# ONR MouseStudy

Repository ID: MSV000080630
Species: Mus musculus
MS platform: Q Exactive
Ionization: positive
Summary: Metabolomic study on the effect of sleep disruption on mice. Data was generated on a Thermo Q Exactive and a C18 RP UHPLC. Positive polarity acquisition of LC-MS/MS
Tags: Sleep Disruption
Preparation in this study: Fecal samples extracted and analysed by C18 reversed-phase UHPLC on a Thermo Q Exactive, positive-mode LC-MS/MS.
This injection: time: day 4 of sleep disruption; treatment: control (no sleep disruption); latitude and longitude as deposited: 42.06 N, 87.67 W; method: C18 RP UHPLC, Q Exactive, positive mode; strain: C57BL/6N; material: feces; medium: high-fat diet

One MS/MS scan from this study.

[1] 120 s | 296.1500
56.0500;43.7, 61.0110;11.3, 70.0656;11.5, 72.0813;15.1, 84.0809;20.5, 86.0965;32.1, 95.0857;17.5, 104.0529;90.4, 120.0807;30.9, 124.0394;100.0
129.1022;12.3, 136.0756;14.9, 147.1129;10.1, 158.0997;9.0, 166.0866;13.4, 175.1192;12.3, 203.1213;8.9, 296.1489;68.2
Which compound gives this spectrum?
Fragments with one fitting formula: 120.0807 C8H10N+, 95.0857 C7H11+, 86.0965 C5H12N+, 84.0809 C5H10N+, 72.0813 C4H10N+, 70.0656 C4H8N+, 56.0500 C3H6N+. Often a marker: 120.0807 (phenylalanine immonium), 86.0965 (leucine or isoleucine immonium), 84.0809 (lysine or pipecolate immonium); isomers are possible. No formula scored well. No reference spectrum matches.
